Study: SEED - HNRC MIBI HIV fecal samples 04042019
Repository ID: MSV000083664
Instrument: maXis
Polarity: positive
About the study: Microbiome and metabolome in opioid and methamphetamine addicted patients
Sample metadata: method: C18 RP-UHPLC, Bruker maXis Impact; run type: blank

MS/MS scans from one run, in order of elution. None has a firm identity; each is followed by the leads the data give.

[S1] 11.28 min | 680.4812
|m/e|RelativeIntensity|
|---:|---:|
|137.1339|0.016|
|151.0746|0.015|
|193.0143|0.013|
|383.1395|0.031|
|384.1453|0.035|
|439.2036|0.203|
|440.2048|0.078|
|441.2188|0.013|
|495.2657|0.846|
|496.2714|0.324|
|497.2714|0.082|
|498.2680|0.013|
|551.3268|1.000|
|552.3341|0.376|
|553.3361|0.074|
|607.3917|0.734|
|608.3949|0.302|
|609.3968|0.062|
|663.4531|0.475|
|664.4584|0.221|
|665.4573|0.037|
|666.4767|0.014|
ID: [M+NH4]+ of C42H63O4P, probably Tris(2,4-di-tert-butylphenyl)phosphate, CC(C)(C)c1ccc(OP(=O)(Oc2ccc(C(C)(C)C)cc2C(C)(C)C)Oc2ccc(C(C)(C)C)cc2C(C)(C)C)c(C(C)(C)C)c1. Likely class: Organic phosphoric acids and derivatives.
Candidates for C42H63O4P [M+NH4]+, with the chance of each: Tris(2,4-di-tert-butylphenyl)phosphate, CC(C)(C)c1ccc(OP(=O)(Oc2ccc(C(C)(C)C)cc2C(C)(C)C)Oc2ccc(C(C)(C)C)cc2C(C)(C)C)c(C(C)(C)C)c1 80%; none of these 20%
Fragment ions: m/z 663.4531 C42H64O4P+ (NH3 lost); m/z 607.3917 C38H56O4P+ (C4H11N lost); m/z 551.3268 C34H48O4P+; m/z 495.2657 C30H40O4P+; m/z 439.2036 C26H32O4P+

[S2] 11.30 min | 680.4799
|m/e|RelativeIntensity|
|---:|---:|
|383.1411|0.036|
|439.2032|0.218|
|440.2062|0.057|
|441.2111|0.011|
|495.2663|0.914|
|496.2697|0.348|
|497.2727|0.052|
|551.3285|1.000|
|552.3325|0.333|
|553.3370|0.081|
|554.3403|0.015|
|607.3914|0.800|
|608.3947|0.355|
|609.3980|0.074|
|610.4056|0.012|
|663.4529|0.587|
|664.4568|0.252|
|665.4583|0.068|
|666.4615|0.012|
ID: [M+NH4]+ of C42H63O4P, probably Tris(2,4-di-tert-butylphenyl)phosphate, CC(C)(C)c1ccc(OP(=O)(Oc2ccc(C(C)(C)C)cc2C(C)(C)C)Oc2ccc(C(C)(C)C)cc2C(C)(C)C)c(C(C)(C)C)c1.
Candidates for C42H63O4P [M+NH4]+, with the chance of each: Tris(2,4-di-tert-butylphenyl)phosphate, CC(C)(C)c1ccc(OP(=O)(Oc2ccc(C(C)(C)C)cc2C(C)(C)C)Oc2ccc(C(C)(C)C)cc2C(C)(C)C)c(C(C)(C)C)c1 80%; none of these 20%
Fragment ions: m/z 663.4529 C42H64O4P+ (NH3 lost); m/z 607.3914 C38H56O4P+ (C4H11N lost); m/z 551.3285 C34H48O4P+; m/z 495.2663 C30H40O4P+; m/z 439.2032 C26H32O4P+

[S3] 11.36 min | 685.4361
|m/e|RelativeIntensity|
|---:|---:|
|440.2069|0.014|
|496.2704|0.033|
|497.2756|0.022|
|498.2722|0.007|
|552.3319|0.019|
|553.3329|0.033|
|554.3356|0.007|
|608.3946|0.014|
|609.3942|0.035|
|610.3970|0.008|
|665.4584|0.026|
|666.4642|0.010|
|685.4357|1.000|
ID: Best ion formula, uncertain: C42H63NaO4P+. Another ion of the same compound would help confirm this.

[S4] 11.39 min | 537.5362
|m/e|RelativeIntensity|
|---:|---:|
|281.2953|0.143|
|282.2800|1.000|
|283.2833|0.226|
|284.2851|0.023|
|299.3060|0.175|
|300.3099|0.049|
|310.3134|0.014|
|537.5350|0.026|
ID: [M+H]+ of C34H68N2O2; a weak lead is N-[2-(hexadecanoylamino)ethyl]hexadecanamide, CCCCCCCCCCCCCCCC(=O)NCCNC(=O)CCCCCCCCCCCCCCC or something close to it. Likely class: Fatty Acyls.
Candidates for C34H68N2O2 [M+H]+, with the chance of each: N-[2-(hexadecanoylamino)ethyl]hexadecanamide, CCCCCCCCCCCCCCCC(=O)NCCNC(=O)CCCCCCCCCCCCCCC 68%; none of these 32%
Fragment ions: m/z 537.5350 C34H69N2O2+ precursor; m/z 299.3060 C18H39N2O+; m/z 282.2800 C18H36NO+; m/z 281.2953 C18H37N2+

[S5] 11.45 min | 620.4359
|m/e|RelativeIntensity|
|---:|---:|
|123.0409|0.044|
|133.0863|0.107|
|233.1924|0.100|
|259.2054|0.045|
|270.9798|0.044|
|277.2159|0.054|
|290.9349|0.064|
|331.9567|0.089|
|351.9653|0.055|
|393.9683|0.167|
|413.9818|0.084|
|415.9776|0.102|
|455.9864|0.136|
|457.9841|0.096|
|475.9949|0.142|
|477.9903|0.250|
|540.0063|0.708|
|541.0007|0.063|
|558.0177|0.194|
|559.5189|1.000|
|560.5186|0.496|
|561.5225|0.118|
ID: Composition C32H62NO10+; not identified further. This scan alone may not settle the call. Some main peaks are unassigned, so the spectrum may be mixed.

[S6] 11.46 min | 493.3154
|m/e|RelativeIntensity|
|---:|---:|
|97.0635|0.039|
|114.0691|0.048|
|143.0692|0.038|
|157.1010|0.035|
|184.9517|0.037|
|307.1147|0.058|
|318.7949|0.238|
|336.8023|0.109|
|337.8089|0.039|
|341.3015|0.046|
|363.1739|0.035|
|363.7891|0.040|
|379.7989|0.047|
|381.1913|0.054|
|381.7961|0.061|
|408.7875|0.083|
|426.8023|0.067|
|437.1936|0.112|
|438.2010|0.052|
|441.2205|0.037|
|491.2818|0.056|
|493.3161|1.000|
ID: Composition C26H46NaO7+; not identified further. Another ion of the same compound would help confirm this.

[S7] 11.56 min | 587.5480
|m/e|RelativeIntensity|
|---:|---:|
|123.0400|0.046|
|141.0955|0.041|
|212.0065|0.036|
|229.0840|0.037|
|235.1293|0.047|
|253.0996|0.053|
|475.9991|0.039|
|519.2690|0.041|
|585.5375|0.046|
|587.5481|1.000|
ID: Best ion formula, uncertain: C36H72N2NaO2+. Another ion of the same compound would help confirm this.

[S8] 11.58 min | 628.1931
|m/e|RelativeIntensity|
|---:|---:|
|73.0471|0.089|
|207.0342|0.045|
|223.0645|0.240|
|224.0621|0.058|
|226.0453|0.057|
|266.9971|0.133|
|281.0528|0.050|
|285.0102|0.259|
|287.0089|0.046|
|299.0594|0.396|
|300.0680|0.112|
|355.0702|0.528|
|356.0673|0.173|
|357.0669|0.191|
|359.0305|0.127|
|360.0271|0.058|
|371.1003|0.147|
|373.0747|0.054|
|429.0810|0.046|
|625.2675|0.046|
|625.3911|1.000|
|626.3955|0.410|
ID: Reads as siloxane background ion.

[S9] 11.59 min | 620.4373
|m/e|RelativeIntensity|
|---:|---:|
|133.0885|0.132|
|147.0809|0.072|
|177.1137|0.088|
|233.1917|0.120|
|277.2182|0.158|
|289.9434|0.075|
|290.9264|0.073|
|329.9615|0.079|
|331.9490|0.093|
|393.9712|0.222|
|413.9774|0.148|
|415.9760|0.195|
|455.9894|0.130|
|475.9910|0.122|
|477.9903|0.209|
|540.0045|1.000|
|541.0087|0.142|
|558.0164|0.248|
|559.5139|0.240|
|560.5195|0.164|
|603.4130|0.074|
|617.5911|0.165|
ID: Composition C32H62NO10+; not identified further. This scan alone may not settle the call. Some main peaks are unassigned, so the spectrum may be mixed.

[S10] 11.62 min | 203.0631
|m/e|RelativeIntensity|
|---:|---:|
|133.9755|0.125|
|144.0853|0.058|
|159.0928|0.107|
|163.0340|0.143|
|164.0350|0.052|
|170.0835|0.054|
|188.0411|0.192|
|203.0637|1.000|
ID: Best ion formula, uncertain: C11H11N2S+. The call may need more than this one scan.

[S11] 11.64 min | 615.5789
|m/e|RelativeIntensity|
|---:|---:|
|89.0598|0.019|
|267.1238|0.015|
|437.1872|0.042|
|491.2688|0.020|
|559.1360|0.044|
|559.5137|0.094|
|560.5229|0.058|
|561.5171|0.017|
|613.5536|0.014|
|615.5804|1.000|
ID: Reads as inorganic or metal-containing ion. This scan alone may not settle the call.

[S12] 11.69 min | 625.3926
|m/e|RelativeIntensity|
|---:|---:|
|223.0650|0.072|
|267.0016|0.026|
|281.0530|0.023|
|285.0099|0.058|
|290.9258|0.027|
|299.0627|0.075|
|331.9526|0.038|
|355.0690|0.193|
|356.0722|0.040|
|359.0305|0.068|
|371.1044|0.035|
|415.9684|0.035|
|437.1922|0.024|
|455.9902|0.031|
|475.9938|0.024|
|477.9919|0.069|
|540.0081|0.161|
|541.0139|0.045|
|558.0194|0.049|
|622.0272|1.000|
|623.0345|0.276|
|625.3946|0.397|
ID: Composition C32H58NaO10+; not identified further. Another ion of the same compound would help confirm this. Some main peaks are unassigned, so the spectrum may be mixed.

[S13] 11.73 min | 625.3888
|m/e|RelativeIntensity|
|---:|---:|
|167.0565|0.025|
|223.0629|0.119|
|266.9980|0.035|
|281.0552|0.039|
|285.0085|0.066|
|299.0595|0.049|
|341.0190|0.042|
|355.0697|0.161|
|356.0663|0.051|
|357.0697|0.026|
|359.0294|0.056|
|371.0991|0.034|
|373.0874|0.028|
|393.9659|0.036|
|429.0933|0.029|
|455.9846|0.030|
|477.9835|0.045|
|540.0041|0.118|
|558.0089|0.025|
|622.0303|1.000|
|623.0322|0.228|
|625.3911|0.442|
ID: Best ion formula, uncertain: C32H58NaO10+. Another ion of the same compound would help confirm this. Some main peaks are unassigned, so the spectrum may be mixed.

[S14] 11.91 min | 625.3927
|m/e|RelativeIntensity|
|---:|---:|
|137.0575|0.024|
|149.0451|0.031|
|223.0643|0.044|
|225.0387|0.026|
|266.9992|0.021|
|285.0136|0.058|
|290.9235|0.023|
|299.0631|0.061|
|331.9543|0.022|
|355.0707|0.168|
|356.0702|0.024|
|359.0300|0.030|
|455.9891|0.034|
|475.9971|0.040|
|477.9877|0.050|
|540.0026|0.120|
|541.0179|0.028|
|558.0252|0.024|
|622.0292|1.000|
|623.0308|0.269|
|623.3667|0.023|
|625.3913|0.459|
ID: Best ion formula, uncertain: C32H58NaO10+. Another ion of the same compound would help confirm this. Some main peaks are unassigned, so the spectrum may be mixed.

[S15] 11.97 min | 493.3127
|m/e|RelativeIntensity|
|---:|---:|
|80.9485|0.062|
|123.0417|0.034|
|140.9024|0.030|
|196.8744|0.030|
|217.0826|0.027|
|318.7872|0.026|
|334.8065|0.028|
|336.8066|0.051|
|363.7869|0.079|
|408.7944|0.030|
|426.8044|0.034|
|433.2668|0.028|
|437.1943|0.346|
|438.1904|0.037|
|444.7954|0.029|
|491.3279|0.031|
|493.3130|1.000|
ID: Composition C26H46NaO7+; not identified further. Another ion of the same compound would help confirm this.

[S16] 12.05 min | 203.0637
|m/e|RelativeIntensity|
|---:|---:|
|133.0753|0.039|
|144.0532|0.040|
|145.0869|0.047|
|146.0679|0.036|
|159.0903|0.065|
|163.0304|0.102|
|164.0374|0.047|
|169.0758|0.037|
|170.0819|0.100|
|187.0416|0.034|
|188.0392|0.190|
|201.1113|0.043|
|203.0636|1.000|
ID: Composition C11H11N2S+; not identified further. This scan alone may not settle the call.

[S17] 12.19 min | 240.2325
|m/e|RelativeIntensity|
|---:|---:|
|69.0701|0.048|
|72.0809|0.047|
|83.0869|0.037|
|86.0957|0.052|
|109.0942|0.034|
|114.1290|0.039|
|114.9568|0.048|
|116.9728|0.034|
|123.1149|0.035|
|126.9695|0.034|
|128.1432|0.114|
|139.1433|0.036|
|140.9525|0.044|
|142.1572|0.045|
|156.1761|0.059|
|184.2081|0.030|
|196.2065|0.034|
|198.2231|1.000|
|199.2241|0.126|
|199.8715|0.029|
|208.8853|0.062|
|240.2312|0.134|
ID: C15H30NO+; most likely C15H29NO as [M+H]+. No structure assigned.
Fragment ions: m/z 240.2312 C15H30NO+ precursor; m/z 198.2231 C13H28N+ (C2H2O lost); m/z 128.1432 C8H18N+; m/z 86.0957 C5H12N+; m/z 72.0809 C4H10N+; m/z 69.0701 C5H9+

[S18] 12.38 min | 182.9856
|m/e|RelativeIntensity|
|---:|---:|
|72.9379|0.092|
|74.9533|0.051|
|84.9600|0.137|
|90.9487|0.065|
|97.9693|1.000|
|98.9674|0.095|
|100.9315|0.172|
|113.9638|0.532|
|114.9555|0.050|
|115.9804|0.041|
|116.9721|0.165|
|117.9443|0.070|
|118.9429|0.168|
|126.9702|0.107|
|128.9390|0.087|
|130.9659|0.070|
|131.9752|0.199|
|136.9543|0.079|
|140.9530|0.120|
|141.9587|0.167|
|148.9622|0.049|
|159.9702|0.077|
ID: Reads as inorganic or metal-containing ion.
